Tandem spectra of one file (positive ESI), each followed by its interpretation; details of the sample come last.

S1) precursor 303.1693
85.0675 83
95.0864 48 C7H11+
96.0806 96 C6H10N+
97.0641 64 C6H9O+
109.0647 83 C7H9O+
113.0564 58
120.0807 46 C8H10N+
121.0918 138
124.0753 291 C7H10NO+
134.0970 52 C9H12N+
137.0964 55 C9H13O+
138.0926 155
180.1008 999 C10H14NO2+
181.1052 80
ID: Tentative composition C17H23N2O3+. (p = 0.53). Retention time: 5.4 min.

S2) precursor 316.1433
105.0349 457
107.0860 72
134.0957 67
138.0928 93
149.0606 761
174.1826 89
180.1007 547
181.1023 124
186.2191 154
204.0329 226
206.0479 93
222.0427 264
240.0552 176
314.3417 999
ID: By mass alone: 134.0957 C9H12N+, 107.0860 C8H11+. Formula: undetermined. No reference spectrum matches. Retention time: 5.4 min.

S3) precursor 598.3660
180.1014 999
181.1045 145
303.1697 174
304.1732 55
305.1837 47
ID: [M+H]+ of C33H48N4O6; best candidate, uncertain: Stercobilinogen, CCC1C(=O)NC(Cc2[nH]c(Cc3[nH]c(CC4NC(=O)C(C)C4CC)c(C)c3CCC(=O)O)c(CCC(=O)O)c2C)C1C. What was isolated is the M+1 isotope of that ion. (p = 0.56). Retention time: 5.4 min.

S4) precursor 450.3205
135.1169 202 C10H15+
145.1010 164 C11H13+
147.1161 261 C11H15+
161.1309 196
173.1314 182 C13H17+
201.1635 303 C15H21+
211.1464 210
213.1634 195 C16H21+
215.1790 311 C16H23+
304.1909 170 C18H26NO3+
321.2568 335 C24H33+
339.2682 592 C24H35O+
414.3003 999 C26H40NO3+
415.3046 245
ID: Likely Glycoursodeoxycholic acid, CC(CCC(=O)NCC(=O)O)C1CCC2C3C(O)CC4CC(O)CCC4(C)C3CCC12C (C26H43NO5, [M+H]+). Likely class: Steroids and steroid derivatives. (p = 0.72). Retention time: 5.4 min.
Candidates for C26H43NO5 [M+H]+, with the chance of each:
  Glycoursodeoxycholic acid, CC(CCC(=O)NCC(=O)O)C1CCC2C3C(O)CC4CC(O)CCC4(C)C3CCC12C 0.72
  glycodeoxycholic acid, CC(CCC(=O)NCC(=O)O)C1CCC2C3CCC4CC(O)CCC4(C)C3CC(O)C12C 0.03
  something else 0.25

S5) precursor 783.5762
309.2567 461 C23H33+
310.2602 116
337.2518 168 C24H33O+
338.2550 48
355.2623 803 C24H35O2+
356.2654 210
357.2733 62
373.2729 999 C24H37O3+
374.2766 286
375.2790 42
391.2833 454 C24H39O4+
392.2870 126
ID: Tentatively CC(CCC(=O)O)C1CCC2C3C(O)CC4CC(OC(=O)CCC(C)C5CCC6C7C(O)CC8CC(O)CCC8(C)C7CC(O)C56C)CCC4(C)C3CCC12C or a related isomer (C48H78O8, [M+H]+). This scan alone may not settle the call. (p = 0.50). Retention time: 5.7 min.
Candidates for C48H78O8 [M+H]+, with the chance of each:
  CC(CCC(=O)O)C1CCC2C3C(O)CC4CC(OC(=O)CCC(C)C5CCC6C7C(O)CC8CC(O)CCC8(C)C7CC(O)C56C)CCC4(C)C3CCC12C 0.27
  CC(CCC(=O)OC1CCC2(C)C(C1)CC(O)C1C2CC(O)C2(C)C(C(C)CCC(=O)O)CCC12)C1CCC2C3CCC4CC(O)CCC4(C)C3CC(O)C12C 0.07
  CC(CCC(=O)OC1CCC2(C)C(C1)CC(O)C1C2CC(O)C2(C)C(C(C)CCC(=O)O)CCC12)C1CCC2C3C(O)CC4CC(O)CCC4(C)C3CCC12C 0.05
  something else 0.61

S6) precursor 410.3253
135.1162 126 C10H15+
147.1163 125 C11H15+
149.1320 164 C11H17+
159.1160 111 C12H15+
161.1314 117 C12H17+
175.1471 116 C13H19+
195.1373 125 C12H19O2+
215.1782 130 C16H23+
221.1512 127
247.1684 156
337.2511 195
355.2625 297
357.2779 999 C24H37O2+
358.2817 330
ID: [M+NH4]+ of C24H40O4; probably Deoxycholic acid, CC(CCC(=O)O)C1CCC2C3CCC4CC(O)CCC4(C)C3CC(O)C12C or a near isomer. Likely class: Steroids and steroid derivatives. (p = 0.89). Retention time: 6.0 min.
Candidates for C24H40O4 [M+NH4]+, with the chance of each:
  Deoxycholic acid, CC(CCC(=O)O)C1CCC2C3CCC4CC(O)CCC4(C)C3CC(O)C12C 0.15
  Hyodeoxycholic acid, CC(CCC(=O)O)C1CCC2C3CC(O)C4CC(O)CCC4(C)C3CCC12C 0.11
  ChenoDeoxyCholic acid, CC(CCC(=O)O)C1CCC2C3C(O)CC4CC(O)CCC4(C)C3CCC12C 0.07
  CC1CCC2(C)C(C1)CC(O)C1C3CCC(C(C)CCC(=O)O)C3C(O)CC12 0.06
  CC(CCC(=O)O)C1CCC2C3CCC4CC(O)CCC4(C)C3C(O)CC12C 0.04
  something else 0.57

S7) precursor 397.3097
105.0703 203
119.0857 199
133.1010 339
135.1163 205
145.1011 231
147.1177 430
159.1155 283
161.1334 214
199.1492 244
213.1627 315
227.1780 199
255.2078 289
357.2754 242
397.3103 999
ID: The ion is C27H41O2+. Possibly formed in the source. Retention time: 6.1 min.

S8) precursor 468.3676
133.1007 54 C10H13+
145.1023 94
187.1470 44 C14H19+
195.0867 55
213.1630 80 C16H21+
255.2117 50
287.1998 56
289.2143 46
397.3096 999 C27H41O2+
398.3125 336
413.3030 57
415.2776 48
415.3164 114
416.3233 57
ID: Ion C27H50NO5+, likely [M+NH4]+ of C27H46O5; structure open. Likely class: Steroids and steroid derivatives. This scan alone may not settle the call. (p = 0.74). Retention time: 6.1 min.

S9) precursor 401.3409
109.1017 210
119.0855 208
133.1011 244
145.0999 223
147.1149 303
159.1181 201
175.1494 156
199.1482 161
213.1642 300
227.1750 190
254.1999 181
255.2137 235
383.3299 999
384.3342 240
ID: The ion is C27H45O2+. Retention time: 6.3 min.

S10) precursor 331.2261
123.0440 198 C7H7O2+
133.1007 363 C10H13+
149.0595 187 C9H9O2+
175.1108 257 C12H15O+
193.1213 979 C12H17O2+
201.0897 614
217.1201 177
231.1374 249 C15H19O2+
243.1367 129 C16H19O2+
257.1539 249 C17H21O2+
271.1673 295
295.2044 132 C21H27O+
313.2154 999 C21H29O2+
314.2167 143
ID: Tentatively 11-Hydroxy-THC, CCCCCc1cc(O)c2c(c1)OC(C)(C)C1CCC(CO)=CC21 or a related isomer (C21H30O3, [M+H]+). (p = 0.68). Retention time: 6.6 min.
Candidates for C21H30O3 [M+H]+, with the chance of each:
  11-Hydroxy-THC, CCCCCc1cc(O)c2c(c1)OC(C)(C)C1CCC(CO)=CC21 0.37
  7-Hydroxycannabidiol, C=C(C)C1CCC(CO)=CC1c1c(O)cc(CCCCC)cc1O 0.18
  8-Hydroxy-delta-9-THC, CCCCCc1cc(O)c2c(c1)OC(C)(C)C1CC(O)C(C)=CC21 0.11
  6beta-hydroxycannabidiol, C=C(C)C1CC(O)C(C)=CC1c1c(O)cc(CCCCC)cc1O 0.09
  CCCCCc1cc(O)c2c(c1)OC(C)(C)C1CC=C(C)C(O)C21 0.04
  something else 0.21

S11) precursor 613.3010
123.0414 166
137.0563 139 C3H9N2O4+
179.0664 102 C5H11N2O5+
181.0814 108 C5H13N2O5+
195.0918 112 C13H11N2+
202.0829 620 C7H12N3O4+
253.1011 130 C20H13+
311.1369 202 C15H21NO6+•
313.1515 999
314.1577 120
323.1417 101 C24H19O+
325.1516 783
326.1588 131 C16H24NO6+
613.3000 420 precursor
ID: Tentative composition C35H41N4O6+. Likely class: Tetrapyrroles and derivatives. (p = 0.52). Retention time: 6.8 min.
Candidates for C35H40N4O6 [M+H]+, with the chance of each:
  C=CC1=C(C)C(=Cc2[nH]c(Cc3[nH]c(C=C4NC(=O)C(C)=C4C=C)c(C)c3CCC(=O)OC)c(CCC(=O)OC)c2C)NC1=O 0.15
  something else 0.85

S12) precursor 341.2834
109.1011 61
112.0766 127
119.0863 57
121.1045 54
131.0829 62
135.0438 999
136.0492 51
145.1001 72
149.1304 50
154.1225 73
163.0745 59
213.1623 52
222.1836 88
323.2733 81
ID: The ion is C24H37O+. This scan alone may not settle the call. Some main peaks are unassigned, so the spectrum may be mixed. Retention time: 6.8 min.

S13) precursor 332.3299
91.0550 876 C7H7+
92.0587 69
95.0864 109
105.0345 114
119.0856 49 C9H11+
121.0999 54
123.0820 42
129.0539 43
149.0596 248
150.0646 54
240.2672 999 C16H34N+
241.2710 227
332.3296 991 precursor
ID: Tentatively Benzyl-dimethyl-tetradecylammonium, CCCCCCCCCCCCCC[N+](C)(C)Cc1ccccc1 or a related isomer (C23H42N, [M]+). This spectrum alone may not be enough to confirm it. (p = 0.58). Retention time: 6.9 min.
Candidates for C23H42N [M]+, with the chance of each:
  Benzyl-dimethyl-tetradecylammonium, CCCCCCCCCCCCCC[N+](C)(C)Cc1ccccc1 0.58
  something else 0.42

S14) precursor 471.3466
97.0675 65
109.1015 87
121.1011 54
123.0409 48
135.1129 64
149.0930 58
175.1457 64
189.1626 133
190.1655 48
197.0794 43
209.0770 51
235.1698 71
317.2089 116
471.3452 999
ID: Ion C30H47O4+, likely [M+H]+ of C30H46O4; structure open. Retention time: 6.9 min.

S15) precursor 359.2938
81.0717 251
93.0708 207
95.0868 511
107.0862 495 C8H11+
109.1016 505 C8H13+
121.1012 630 C9H13+
123.1173 210 C9H15+
133.1009 223 C10H13+
135.1166 999 C10H15+
147.1171 273 C11H15+
149.1320 722 C11H17+
163.1481 376 C12H19+
195.1378 334 C12H19O2+
359.2942 478 precursor
ID: [M+H-H2O]+ of C24H40O3; best candidate, uncertain: Lithocholic acid, CC(CCC(=O)O)C1CCC2C3CCC4CC(O)CCC4(C)C3CCC12C. Likely class: Steroids and steroid derivatives. (p = 0.60). Retention time: 6.9 min.
Candidates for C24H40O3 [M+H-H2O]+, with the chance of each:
  Lithocholic acid, CC(CCC(=O)O)C1CCC2C3CCC4CC(O)CCC4(C)C3CCC12C 0.60
  CC(CCC(=O)O)C1CCC2C3CCC4CCCC(O)C4(C)C3CCC12C 0.04
  7alpha-Hydroxy-5beta-cholan-24-oic Acid, CC(CCC(=O)O)C1CCC2C3C(O)CC4CCCCC4(C)C3CCC12C 0.03
  something else 0.33

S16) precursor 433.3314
97.0649 71 C6H9O+
125.0958 53 C8H13O+
145.0986 44
147.1172 147 C11H15+
151.0755 50 C9H11O2+
159.1186 60
161.1330 69 C12H17+
173.1316 93 C13H17+
253.1936 567
254.1993 83
271.2047 999 C19H27O+
272.2086 178
289.2149 100 C19H29O2+
433.3267 50 precursor
ID: Tentatively Gitogenin, CC1CCC2(OC1)OC1CC3C4CCC5CC(O)C(O)CC5(C)C4CCC3(C)C1C2C or a related isomer (C27H44O4, [M+H]+). (p = 0.51). Retention time: 7.0 min.
Candidates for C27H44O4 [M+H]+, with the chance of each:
  Gitogenin, CC1CCC2(OC1)OC1CC3C4CCC5CC(O)C(O)CC5(C)C4CCC3(C)C1C2C 0.39
  Rockogenin, CC1CCC2(OC1)OC1CC3C4CCC5CC(O)CCC5(C)C4CC(O)C3(C)C1C2C 0.07
  Chlorogenin, CC1CCC2(OC1)OC1CC3C4CC(O)C5CC(O)CCC5(C)C4CCC3(C)C1C2C 0.05
  5beta-spirostan-1beta,3alpha-diol, CC1CCC2(OC1)OC1CC3C4CCC5CC(O)CC(O)C5(C)C4CCC3(C)C1C2C 0.04
  something else 0.45

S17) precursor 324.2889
81.0720 94
82.0674 53
95.0767 70
97.0668 78
113.0618 59
123.0420 84
135.1184 65
137.0596 56 C8H9O2+
137.0939 70
149.1348 61
213.1654 72
252.2704 106
264.2674 999 C18H34N+
265.2717 249
ID: A weak lead: Cer 20:1;O2, C20H39NO3, [M+H-H2O]+. This scan alone may not settle the call. (p = 0.69). Retention time: 7.0 min.

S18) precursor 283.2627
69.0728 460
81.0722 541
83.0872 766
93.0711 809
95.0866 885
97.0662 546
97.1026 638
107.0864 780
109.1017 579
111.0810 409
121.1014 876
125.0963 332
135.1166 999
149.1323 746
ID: The ion is C18H35O2+. This scan alone may not settle the call. Retention time: 7.1 min.

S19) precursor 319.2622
67.0577 128
81.0730 126
93.0751 80
95.0507 272
95.0861 151 C7H11+
105.0692 114 C8H9+
109.0973 80
113.0597 999 C6H9O2+
119.0864 117 C9H11+
121.0652 78 C8H9O+
129.0696 71 C10H9+
137.0977 73
145.0999 151
165.0919 74
ID: Tentative composition C21H35O2+. This spectrum alone may not be enough to confirm it. (p = 0.66). Retention time: 7.3 min.

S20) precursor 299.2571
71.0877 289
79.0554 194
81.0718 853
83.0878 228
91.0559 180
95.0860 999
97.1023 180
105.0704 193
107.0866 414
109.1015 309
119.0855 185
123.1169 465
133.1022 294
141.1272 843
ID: By mass alone: 141.1272 C9H17O+, 123.1169 C9H15+, 109.1015 C8H13+, 95.0860 C7H11+. Formula: undetermined. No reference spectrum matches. Retention time: 7.3 min.

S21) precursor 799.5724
355.2626 999 C24H35O2+
356.2661 262
373.2740 120 C24H37O3+
727.5334 87
728.5341 44
ID: Tentatively CC(CCC(=O)OC1CCC2(C)C(C1)CC(O)C1C2CC(O)C2(C)C(C(C)CCC(=O)O)CCC12)C1CCC2C3C(O)CC4CC(O)CCC4(C)C3CC(O)C12C or a related isomer (C48H78O9, [M+H]+). (p = 0.51). Retention time: 7.4 min.
Candidates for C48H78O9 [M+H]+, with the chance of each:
  CC(CCC(=O)OC1CCC2(C)C(C1)CC(O)C1C2CC(O)C2(C)C(C(C)CCC(=O)O)CCC12)C1CCC2C3C(O)CC4CC(O)CCC4(C)C3CC(O)C12C 0.22
  CC(CCC(=O)OC(=O)CCC(C)C1CCC2C3C(O)CC4CC(O)CCC4(C)C3CC(O)C12C)C1CCC2C3C(O)CC4CC(O)CCC4(C)C3CC(O)C12C 0.22
  something else 0.56

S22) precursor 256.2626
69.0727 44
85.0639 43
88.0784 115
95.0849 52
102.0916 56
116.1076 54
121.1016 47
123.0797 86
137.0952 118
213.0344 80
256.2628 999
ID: Ion C16H34NO+, likely [M+H]+ of C16H33NO; structure open. Retention time: 7.8 min.

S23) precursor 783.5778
337.2550 46
355.2625 999 C24H35O2+
356.2658 247
357.2772 304 C24H37O2+
358.2797 82
373.2736 76 C24H37O3+
729.5482 72
ID: Tentative composition C48H79O8+. (p = 0.63). Retention time: 8.2 min.
Candidates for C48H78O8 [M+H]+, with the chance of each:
  CC(CCC(=O)O)C1CCC2C3C(O)CC4CC(OC(=O)CCC(C)C5CCC6C7C(O)CC8CC(O)CCC8(C)C7CC(O)C56C)CCC4(C)C3CCC12C 0.25
  CC(CCC(=O)OC(=O)CCC(C)C1CCC2C3C(O)CC4CC(O)CCC4(C)C3CC(O)C12C)C1CCC2C3C(O)CC4CC(O)CCC4(C)C3CCC12C 0.16
  CC(CCC(=O)OC1CCC2(C)C(C1)CC(O)C1C2CC(O)C2(C)C(C(C)CCC(=O)O)CCC12)C1CCC2C3C(O)CC4CC(O)CCC4(C)C3CCC12C 0.12
  CC(CCC(=O)OC1CCC2(C)C(C1)CC(O)C1C2CC(O)C2(C)C(C(C)CCC(=O)O)CCC12)C1CCC2C3CCC4CC(O)CCC4(C)C3CC(O)C12C 0.05
  something else 0.42

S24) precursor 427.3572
113.0633 104
123.0427 161
123.0807 131 C8H11O+
137.0988 105
151.0752 110 C9H11O2+
163.0744 122 C10H11O2+
163.1125 124 C11H15O+
165.0901 999 C10H13O2+
166.0908 138
191.1069 115 C12H15O2+
205.1220 138 C13H17O2+
223.0947 124
237.1089 127
295.1479 99
ID: Tentative composition C29H47O2+. (p = 0.56). Retention time: 8.2 min.

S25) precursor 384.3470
95.0861 258 C7H11+
97.1019 381 C7H13+
100.0771 191
109.1019 260 C8H13+
111.0803 215 C7H11O+
111.1178 230
114.0919 290 C6H12NO+
135.1168 336 C10H15+
142.1216 206 C8H16NO+
149.1315 211 C11H17+
303.3037 313 C22H39+
321.3148 414 C22H41O+
338.3408 999 C22H44NO+
339.3450 209
ID: Ion C23H46NO3+, likely [M+H]+ of C23H45NO3; structure open. (p = 0.84). Retention time: 8.5 min.

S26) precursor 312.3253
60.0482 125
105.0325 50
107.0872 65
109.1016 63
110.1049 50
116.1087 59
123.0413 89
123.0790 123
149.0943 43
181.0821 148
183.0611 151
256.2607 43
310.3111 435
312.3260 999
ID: Tentative composition C20H42NO+. This scan alone may not settle the call. Retention time: 9.0 min.

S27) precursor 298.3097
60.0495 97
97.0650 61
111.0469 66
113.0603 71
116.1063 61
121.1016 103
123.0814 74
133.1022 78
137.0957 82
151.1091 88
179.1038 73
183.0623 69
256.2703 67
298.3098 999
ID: Ion C19H40NO+, likely [M+H]+ of C19H39NO; structure open. Retention time: 9.2 min.

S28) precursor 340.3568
60.0491 78
83.0878 61
95.0858 63 C7H11+
97.1026 53
109.1016 66 C8H13+
111.0826 47
121.1000 61
123.0802 76
139.1121 50 C9H15O+
209.0796 103
284.2946 829 C18H38NO+
285.2961 113
338.3402 131
340.3560 999 precursor
ID: Ion C22H46NO+, likely [M+H]+ of C22H45NO; structure open. (p = 0.79). Retention time: 9.3 min.

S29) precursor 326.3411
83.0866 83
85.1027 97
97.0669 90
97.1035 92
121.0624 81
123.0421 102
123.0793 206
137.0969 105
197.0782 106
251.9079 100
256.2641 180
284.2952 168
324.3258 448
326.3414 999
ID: Tentative composition C21H44NO+. Retention time: 9.4 min.

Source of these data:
Species: Homo sapiens
MS platform: maXis
Preparation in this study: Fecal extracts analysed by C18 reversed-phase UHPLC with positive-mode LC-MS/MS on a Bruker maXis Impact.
Sample metadata: time: baseline; method: C18 RP-UHPLC, positive mode, Bruker maXis Impact; treatment: baseline before ketone supplementation; material: feces
Data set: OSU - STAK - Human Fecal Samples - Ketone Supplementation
